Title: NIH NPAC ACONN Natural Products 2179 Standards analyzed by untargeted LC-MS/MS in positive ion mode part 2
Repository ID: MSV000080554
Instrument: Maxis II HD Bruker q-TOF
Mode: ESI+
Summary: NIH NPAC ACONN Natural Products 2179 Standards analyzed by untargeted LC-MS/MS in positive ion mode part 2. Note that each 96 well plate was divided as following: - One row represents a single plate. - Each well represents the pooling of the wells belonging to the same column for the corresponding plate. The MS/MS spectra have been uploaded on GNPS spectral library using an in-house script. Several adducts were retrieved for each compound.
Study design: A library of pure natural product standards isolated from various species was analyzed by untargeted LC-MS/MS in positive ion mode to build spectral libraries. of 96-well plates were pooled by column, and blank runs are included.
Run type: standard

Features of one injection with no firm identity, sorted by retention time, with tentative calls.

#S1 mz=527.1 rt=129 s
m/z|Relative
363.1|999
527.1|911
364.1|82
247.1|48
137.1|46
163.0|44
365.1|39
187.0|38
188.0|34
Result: Tentatively Cc1c2cc(c(C(=O)O)c1C)OC1OC(C(O)C(O)C1O)C(O)C(O)C1OC(O2)C(O)C(O)C1O or a related isomer (C21H28O14, [M+Na]+).
Ranked candidates for C21H28O14 [M+Na]+: Cc1c2cc(c(C(=O)O)c1C)OC1OC(C(O)C(O)C1O)C(O)C(O)C1OC(O2)C(O)C(O)C1O 53% | something else 47%

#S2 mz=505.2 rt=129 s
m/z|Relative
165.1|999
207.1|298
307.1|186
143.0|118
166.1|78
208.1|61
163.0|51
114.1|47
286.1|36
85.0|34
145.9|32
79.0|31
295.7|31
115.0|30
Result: [M+H]+ of C21H28O14; probably Cc1c2cc(c(C(=O)O)c1C)OC1OC(C(O)C(O)C1O)C(O)C(O)C1OC(O2)C(O)C(O)C1O or a near isomer.
Ranked candidates for C21H28O14 [M+H]+: Cc1c2cc(c(C(=O)O)c1C)OC1OC(C(O)C(O)C1O)C(O)C(O)C1OC(O2)C(O)C(O)C1O 45% | something else 55%

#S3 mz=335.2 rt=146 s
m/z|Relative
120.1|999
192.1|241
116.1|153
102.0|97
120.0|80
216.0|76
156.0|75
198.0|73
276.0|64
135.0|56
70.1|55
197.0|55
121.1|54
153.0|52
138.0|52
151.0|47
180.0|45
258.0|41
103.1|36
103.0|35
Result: C17H23N2O5+; most likely C17H22N2O5 as [M+H]+. No structure assigned.
Ranked candidates for C17H22N2O5 [M+H]+: CC(O)C(=O)NC(Cc1ccccc1)C(=O)N1CCCC1C(=O)O (in silico) 13% | something else 87%

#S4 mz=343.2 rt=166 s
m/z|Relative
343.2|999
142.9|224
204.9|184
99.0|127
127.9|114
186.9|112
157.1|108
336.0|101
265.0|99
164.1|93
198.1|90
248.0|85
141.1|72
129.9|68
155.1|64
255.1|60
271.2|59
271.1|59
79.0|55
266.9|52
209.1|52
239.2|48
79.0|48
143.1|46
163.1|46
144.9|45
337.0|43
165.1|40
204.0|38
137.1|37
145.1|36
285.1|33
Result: Tentative composition C20H23O5+. A better scan would help confirm this.

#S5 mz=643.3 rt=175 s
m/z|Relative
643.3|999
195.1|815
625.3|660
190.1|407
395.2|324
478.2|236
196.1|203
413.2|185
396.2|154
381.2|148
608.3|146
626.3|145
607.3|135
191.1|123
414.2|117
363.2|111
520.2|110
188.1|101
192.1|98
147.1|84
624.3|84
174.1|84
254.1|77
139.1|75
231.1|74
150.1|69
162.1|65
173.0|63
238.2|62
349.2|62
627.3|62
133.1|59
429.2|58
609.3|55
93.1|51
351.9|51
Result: Tentative composition C33H43N2O11+. Another ion of the same compound would help confirm this.

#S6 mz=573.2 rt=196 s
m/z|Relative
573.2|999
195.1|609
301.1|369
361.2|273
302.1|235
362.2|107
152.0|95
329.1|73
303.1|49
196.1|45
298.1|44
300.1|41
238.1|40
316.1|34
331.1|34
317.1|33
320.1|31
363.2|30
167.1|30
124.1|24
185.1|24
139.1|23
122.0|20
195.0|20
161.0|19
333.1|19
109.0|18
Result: Tentative composition C32H33N2O8+.
Ranked candidates for C32H32N2O8 [M+H]+: COc1cc(C(=O)Nc2ccccc2-c2ccccc2NC(=O)c2cc(OC)c(OC)c(OC)c2)cc(OC)c1OC 39% | something else 61%

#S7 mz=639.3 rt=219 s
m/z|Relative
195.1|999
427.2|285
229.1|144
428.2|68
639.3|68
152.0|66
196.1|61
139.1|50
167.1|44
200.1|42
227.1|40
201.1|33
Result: Tentative composition C33H39N2O11+.

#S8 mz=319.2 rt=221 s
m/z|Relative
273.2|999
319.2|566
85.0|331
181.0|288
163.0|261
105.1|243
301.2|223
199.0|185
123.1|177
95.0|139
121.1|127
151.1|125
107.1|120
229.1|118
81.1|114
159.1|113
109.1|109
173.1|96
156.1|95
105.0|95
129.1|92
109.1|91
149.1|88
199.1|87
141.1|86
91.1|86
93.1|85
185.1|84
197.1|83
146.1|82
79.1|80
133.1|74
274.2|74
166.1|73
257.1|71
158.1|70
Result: Tentative composition C19H27O4+.

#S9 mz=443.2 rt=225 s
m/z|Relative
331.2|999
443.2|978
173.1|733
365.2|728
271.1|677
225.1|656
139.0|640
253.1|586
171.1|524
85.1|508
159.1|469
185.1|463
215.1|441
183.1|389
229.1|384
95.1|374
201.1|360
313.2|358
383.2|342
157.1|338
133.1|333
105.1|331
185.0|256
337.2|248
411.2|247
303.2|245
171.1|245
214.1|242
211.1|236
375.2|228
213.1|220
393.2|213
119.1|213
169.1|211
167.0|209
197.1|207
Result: Tentative composition C26H35O6+.
Ranked candidates for C26H34O6 [M+H]+: CC=C(C)C(=O)OC1(C)C(=O)OC2C3C(C)=CCC3=C(C)CC(OC(=O)C(C)=C(C)C)C21 12% | something else 88%

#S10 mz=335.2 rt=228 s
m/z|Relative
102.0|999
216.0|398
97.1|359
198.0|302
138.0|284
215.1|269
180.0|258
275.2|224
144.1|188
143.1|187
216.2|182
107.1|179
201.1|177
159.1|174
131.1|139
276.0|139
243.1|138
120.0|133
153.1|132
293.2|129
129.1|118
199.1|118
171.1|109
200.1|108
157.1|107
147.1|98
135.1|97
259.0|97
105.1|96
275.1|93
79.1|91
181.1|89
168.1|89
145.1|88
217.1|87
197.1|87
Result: Tentative composition C19H27O5+.

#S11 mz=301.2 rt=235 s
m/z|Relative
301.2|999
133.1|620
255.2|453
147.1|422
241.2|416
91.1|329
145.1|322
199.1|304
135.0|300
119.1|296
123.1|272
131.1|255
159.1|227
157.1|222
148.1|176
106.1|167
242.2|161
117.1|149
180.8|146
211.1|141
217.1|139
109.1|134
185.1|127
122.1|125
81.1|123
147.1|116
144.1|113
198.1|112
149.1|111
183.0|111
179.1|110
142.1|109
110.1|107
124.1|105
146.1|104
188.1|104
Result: The ion is C20H29O2+.

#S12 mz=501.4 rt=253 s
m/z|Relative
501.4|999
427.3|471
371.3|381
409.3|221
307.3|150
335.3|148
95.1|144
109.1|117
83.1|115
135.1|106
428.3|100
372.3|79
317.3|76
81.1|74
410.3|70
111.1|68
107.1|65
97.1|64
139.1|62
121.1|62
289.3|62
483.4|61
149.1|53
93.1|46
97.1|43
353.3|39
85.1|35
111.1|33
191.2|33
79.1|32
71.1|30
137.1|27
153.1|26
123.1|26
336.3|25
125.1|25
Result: Tentative composition C28H53O7+. Another ion of the same compound would help confirm this.

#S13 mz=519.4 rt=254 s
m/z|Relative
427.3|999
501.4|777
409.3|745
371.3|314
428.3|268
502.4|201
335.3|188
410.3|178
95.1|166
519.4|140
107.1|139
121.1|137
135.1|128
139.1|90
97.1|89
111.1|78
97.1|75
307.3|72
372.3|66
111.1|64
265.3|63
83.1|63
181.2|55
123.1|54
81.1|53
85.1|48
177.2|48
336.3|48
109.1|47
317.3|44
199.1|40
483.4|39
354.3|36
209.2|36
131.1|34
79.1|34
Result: C28H55O8+; most likely C28H54O8 as [M+H]+. No structure assigned. Class: Glycerolipids.
Ranked candidates for C28H54O8 [M+H]+: O=C(CCCCCCCCCCCCCCCCCCCCC(=O)OCC(O)CO)OCC(O)CO (in silico) 14% | CC(C)CCCCCCCCCCCCCCCC(CC(=O)OCC(O)CO)C(=O)OCC(O)CO 3% | O=C(CCCCCCCCCCCCCCCCCCCCC(=O)OC(CO)CO)OC(CO)CO (in silico) 3% | something else 80%

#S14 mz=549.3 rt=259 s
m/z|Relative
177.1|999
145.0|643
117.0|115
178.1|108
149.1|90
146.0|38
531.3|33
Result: C31H49O8+; most likely C31H48O8 as [M+H]+. No structure assigned.

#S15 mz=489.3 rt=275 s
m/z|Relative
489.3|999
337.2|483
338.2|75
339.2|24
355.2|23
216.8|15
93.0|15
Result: C30H42NaO4+; most likely C30H42O4 as [M+Na]+. No structure assigned. Class: Prenol lipids. Another ion of the same compound would help confirm this.

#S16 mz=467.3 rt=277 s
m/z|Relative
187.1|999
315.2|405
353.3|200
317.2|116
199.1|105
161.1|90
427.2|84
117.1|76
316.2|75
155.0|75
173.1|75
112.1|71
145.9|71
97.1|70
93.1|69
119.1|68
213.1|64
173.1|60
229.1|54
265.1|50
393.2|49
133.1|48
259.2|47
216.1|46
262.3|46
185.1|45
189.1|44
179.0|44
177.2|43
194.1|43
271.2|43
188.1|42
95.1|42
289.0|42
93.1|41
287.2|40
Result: C30H43O4+; most likely C30H42O4 as [M+H]+. No structure assigned. A better scan would help confirm this.
